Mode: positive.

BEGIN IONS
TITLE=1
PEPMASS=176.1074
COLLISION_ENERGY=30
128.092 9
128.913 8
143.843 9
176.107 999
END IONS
Best ion formula, uncertain: C11H14NO+. This scan alone may not settle the call. tR 3.4 min.

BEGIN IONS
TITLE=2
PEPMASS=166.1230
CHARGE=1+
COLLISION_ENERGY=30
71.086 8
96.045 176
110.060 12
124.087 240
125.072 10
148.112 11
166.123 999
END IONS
The ion is C10H16NO+. tR 3.5 min.

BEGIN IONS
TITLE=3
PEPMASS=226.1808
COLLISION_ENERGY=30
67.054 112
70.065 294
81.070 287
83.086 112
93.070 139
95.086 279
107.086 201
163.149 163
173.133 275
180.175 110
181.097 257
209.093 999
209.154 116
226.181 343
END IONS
The ion is C13H24NO2+. (p = 0.99). tR 3.5 min.
Assigned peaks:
  67.054 C5H7+
  70.065 C4H8N+
  81.070 C6H9+
  83.086 C6H11+
  93.070 C7H9+
  95.086 C7H11+
  107.086 C8H11+
  163.149 C12H19+ (CH5NO2 lost)
  173.133 C13H17+ (2 H2O + NH3 lost)
  180.175 C12H22N+ (CH2O2 lost)
  209.154 C13H21O2+ (NH3 lost)
  226.181 C13H24NO2+ (precursor)

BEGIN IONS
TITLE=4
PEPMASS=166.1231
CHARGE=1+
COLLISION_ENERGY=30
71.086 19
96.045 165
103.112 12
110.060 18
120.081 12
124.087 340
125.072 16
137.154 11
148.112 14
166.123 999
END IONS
The ion is C10H16NO+. tR 3.5 min.

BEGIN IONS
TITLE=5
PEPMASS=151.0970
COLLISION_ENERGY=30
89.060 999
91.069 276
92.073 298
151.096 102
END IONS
C6H15O4+; most likely C6H14O4 as [M+H]+. No structure assigned. (p = 0.71). tR 3.5 min.
Assigned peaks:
  89.060 C4H9O2+ (C2H6O2 lost)
  151.096 C6H15O4+ (precursor)
Candidates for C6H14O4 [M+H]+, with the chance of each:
  Triethylene glycol, OCCOCCOCCO: 0.41
  something else: 0.59

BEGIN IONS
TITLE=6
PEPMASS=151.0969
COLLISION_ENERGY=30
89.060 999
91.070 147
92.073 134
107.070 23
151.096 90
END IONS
C6H15O4+; most likely C6H14O4 as [M+H]+. No structure assigned. (p = 0.77). tR 3.6 min.
Assigned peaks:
  89.060 C4H9O2+ (C2H6O2 lost)
  151.096 C6H15O4+ (precursor)
Candidates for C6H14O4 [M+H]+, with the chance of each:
  Triethylene glycol, OCCOCCOCCO: 0.41
  something else: 0.59

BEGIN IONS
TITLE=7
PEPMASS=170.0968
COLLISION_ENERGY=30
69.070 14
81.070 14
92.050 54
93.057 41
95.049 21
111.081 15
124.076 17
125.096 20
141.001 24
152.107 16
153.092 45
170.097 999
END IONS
The ion is C12H12N+. tR 3.4 min.

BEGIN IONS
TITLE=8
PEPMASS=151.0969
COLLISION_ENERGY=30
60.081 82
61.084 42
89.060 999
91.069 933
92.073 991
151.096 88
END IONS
Likely Triethylene glycol, OCCOCCOCCO (C6H14O4, [M+H]+). Much of the strong signal is not assigned to this ion. tR 3.4 min.

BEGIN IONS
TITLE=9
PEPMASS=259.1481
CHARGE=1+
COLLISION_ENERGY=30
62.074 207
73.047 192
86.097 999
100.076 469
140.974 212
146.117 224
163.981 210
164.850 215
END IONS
Low-mass fragments fit 146.117 C7H16NO2+, 100.076 C5H10NO+, 86.097 C5H12N+. Candidate ion formulas, none certain: C12H23N2O2S+ (49% of fragment height). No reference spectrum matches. tR 3.5 min.

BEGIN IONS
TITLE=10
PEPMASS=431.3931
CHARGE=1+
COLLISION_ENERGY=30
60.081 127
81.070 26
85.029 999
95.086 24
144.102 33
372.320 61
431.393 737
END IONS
Low-mass fragments fit 85.029 C4H5O2+, 60.081 C3H10N+. Formula: undetermined. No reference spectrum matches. tR 3.5 min.

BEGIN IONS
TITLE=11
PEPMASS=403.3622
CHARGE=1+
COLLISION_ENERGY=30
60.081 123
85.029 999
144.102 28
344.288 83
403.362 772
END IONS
Low-mass fragments fit 85.029 C4H5O2+, 60.081 C3H10N+. Formula: undetermined. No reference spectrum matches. tR 3.5 min.

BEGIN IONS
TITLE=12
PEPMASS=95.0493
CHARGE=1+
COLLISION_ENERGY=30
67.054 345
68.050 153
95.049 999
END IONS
Best ion formula, uncertain: C6H7O+. (p = 0.54). tR 3.5 min.
Assigned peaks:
  67.054 C5H7+ (CO lost)
  95.049 C6H7O+ (precursor)

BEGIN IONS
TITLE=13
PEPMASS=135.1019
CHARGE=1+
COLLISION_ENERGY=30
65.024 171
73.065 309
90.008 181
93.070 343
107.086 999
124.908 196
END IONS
The ion is C6H15O3+. This scan alone may not settle the call. Much of the strong signal is not assigned to this ion. tR 3.4 min.

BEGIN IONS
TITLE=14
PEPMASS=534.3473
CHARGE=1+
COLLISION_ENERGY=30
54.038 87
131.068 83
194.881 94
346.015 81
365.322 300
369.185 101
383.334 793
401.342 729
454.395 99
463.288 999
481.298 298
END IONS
C27H52NO7S+; most likely C27H48O7S as [M+NH4]+. No structure assigned. tR 3.4 min.

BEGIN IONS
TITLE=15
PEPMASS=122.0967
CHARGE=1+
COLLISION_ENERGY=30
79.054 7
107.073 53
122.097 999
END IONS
C8H12N+; most likely C8H11N as [M+H]+. No structure assigned. This scan alone may not settle the call. (p = 0.80). tR 3.5 min.
Assigned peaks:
  79.054 C6H7+ (C2H5N lost)
  107.073 C7H9N+•
  122.097 C8H12N+ (precursor)
Candidates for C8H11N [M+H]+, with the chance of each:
  2,4-Dimethylaniline, Cc1ccc(N)c(C)c1: 0.31
  2,4,6-Trimethylpyridine, Cc1cc(C)nc(C)c1: 0.12
  N,N-Dimethylaniline, CN(C)c1ccccc1: 0.07
  something else: 0.50

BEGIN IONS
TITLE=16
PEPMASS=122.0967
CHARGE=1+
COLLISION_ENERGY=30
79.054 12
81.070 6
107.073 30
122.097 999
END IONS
C8H12N+; most likely C8H11N as [M+H]+. No structure assigned. (p = 0.78). tR 3.5 min.
Assigned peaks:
  79.054 C6H7+ (C2H5N lost)
  81.070 C6H9+ (C2H3N lost)
  107.073 C7H9N+•
  122.097 C8H12N+ (precursor)
Candidates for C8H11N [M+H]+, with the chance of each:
  2,4,6-Trimethylpyridine, Cc1cc(C)nc(C)c1: 0.37
  2,4-Dimethylaniline, Cc1ccc(N)c(C)c1: 0.16
  3,5-Xylidine, Cc1cc(C)cc(N)c1: 0.12
  something else: 0.35

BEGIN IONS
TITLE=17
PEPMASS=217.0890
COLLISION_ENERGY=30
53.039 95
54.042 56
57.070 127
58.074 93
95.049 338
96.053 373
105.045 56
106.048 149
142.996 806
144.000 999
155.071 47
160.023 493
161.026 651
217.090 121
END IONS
Probably not a sample metabolite as such: magnesium adduct ion, MgC4H16N3O4Na+. (p = 0.55). tR 3.5 min.

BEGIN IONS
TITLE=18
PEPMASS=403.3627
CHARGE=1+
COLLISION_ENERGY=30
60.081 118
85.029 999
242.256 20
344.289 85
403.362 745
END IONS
Low-mass fragments fit 85.029 C4H5O2+, 60.081 C3H10N+. Formula: undetermined. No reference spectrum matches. tR 3.6 min.

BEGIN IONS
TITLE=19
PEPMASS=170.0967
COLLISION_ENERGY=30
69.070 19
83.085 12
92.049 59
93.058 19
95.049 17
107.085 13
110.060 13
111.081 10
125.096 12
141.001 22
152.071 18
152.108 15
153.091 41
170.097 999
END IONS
The ion is C12H12N+. tR 3.5 min.

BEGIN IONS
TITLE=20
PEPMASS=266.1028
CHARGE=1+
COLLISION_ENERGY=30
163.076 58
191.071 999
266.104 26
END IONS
Best ion formula, uncertain: C13H16NO5+. (p = 0.61). tR 3.4 min.
Assigned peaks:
  163.076 C10H11O2+
  191.071 C11H11O3+ (C2H5NO2 lost)
  266.104 C13H16NO5+ (precursor)

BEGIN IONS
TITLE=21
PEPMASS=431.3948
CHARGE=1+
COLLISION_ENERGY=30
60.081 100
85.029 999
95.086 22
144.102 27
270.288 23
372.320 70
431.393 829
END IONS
Low-mass fragments fit 85.029 C4H5O2+, 60.081 C3H10N+. Formula: undetermined. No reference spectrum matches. tR 3.5 min.

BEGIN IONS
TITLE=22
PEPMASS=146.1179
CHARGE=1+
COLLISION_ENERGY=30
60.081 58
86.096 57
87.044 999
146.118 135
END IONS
[M]+ of C7H16NO2; best candidate, uncertain: Deoxycarnitine, C[N+](C)(C)CCCC(=O)O. (p = 0.66). tR 3.4 min.
Assigned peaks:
  60.081 C3H10N+ (C4H6O2 lost)
  86.096 C5H12N+ (C2H4O2 lost)
  87.044 C4H7O2+ (C3H9N lost)
  146.118 C7H16NO2+ (precursor)
Candidates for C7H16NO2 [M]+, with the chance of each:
  Deoxycarnitine, C[N+](C)(C)CCCC(=O)O: 0.66
  Acetylcholine, CC(=O)OCC[N+](C)(C)C: 0.16
  something else: 0.18

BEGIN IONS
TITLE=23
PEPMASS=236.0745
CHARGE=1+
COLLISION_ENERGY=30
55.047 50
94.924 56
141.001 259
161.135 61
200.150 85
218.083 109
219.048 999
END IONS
Likely Diphenylsulfone, O=S(=O)(c1ccccc1)c1ccccc1 (C12H10O2S, [M+NH4]+). (p = 0.87). tR 3.4 min.
Assigned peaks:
  141.001 C6H5O2S+ (*S(=O)(=O)c1ccccc1)
  219.048 C12H11O2S+ (NH3 lost)
Candidates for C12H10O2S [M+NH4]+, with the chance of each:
  Diphenylsulfone, O=S(=O)(c1ccccc1)c1ccccc1: 0.87
  something else: 0.13

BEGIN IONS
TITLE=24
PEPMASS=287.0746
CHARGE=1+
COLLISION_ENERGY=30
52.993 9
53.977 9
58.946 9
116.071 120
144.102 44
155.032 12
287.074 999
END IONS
The ion is C10H16NaO8+. This ion alone may not settle the call. tR 3.6 min.

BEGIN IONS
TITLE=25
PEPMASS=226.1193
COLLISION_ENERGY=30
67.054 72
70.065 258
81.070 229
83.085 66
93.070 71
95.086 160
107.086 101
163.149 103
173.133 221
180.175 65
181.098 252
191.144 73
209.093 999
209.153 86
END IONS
C10H16N3O3+; most likely C10H15N3O3 as [M+H]+. No structure assigned. Likely class: Carboxylic acids and derivatives. (p = 0.87) The spectrum may be mixed. tR 3.5 min.
Assigned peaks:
  67.054 C5H7+
  70.065 C4H8N+
  81.070 C6H9+
  83.085 C6H11+
  93.070 C7H9+
  95.086 C7H11+
  107.086 C8H11+
  181.098 C9H13N2O2+ (CH3NO lost)
  209.093 C10H13N2O3+ (NH3 lost)
Candidates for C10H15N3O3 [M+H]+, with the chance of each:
  5-oxo-N-(pyrrolidine-2-carbonyl)pyrrolidine-2-carboxamide, O=C1CCC(C(=O)NC(=O)C2CCCN2)N1: 0.09
  NC(=O)C1CCCN1C(=O)C1CCC(=O)N1: 0.05
  NC(=O)CCC1NC(=O)C2CCCN2C1=O (in silico): 0.04
  something else: 0.82

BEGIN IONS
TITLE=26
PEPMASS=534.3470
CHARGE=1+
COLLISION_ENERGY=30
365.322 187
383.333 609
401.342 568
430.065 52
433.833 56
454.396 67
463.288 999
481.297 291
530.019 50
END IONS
The ion is C27H52NO7S+. This scan alone may not settle the call. tR 3.5 min.

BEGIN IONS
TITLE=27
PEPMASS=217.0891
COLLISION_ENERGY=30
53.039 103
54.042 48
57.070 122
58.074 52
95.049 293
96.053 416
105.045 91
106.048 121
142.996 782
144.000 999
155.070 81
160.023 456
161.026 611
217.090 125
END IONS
Probably not a sample metabolite as such: magnesium adduct ion, MgC4H16N3O4Na+. (p = 0.55). tR 3.6 min.

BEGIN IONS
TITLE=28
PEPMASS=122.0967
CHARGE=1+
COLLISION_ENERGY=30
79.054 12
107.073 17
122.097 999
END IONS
C8H12N+; most likely C8H11N as [M+H]+. No structure assigned. This scan alone may not settle the call. (p = 0.72). tR 3.6 min.
Assigned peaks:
  79.054 C6H7+ (C2H5N lost)
  107.073 C7H9N+•
  122.097 C8H12N+ (precursor)
Candidates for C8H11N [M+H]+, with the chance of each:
  2,4,6-Trimethylpyridine, Cc1cc(C)nc(C)c1: 0.33
  2,4-Dimethylaniline, Cc1ccc(N)c(C)c1: 0.15
  3,5-Xylidine, Cc1cc(C)cc(N)c1: 0.10
  something else: 0.42

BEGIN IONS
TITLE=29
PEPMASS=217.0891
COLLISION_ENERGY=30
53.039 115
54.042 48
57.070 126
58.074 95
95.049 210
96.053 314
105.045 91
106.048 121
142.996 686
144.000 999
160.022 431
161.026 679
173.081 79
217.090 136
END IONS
Probably not a sample metabolite as such: magnesium adduct ion, MgC4H16N3O4Na+. (p = 0.55). tR 3.5 min.

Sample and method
Organism: Homo sapiens
MS platform: Thermo Q Exactive Plus Orbitrap
Study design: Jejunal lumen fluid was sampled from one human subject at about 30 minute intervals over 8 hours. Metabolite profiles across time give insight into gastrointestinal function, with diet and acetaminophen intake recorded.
Sample: method: HILIC, positive mode; material: jejunum lumen supernatant; time: time point 8; factor: Time point 8
Dataset: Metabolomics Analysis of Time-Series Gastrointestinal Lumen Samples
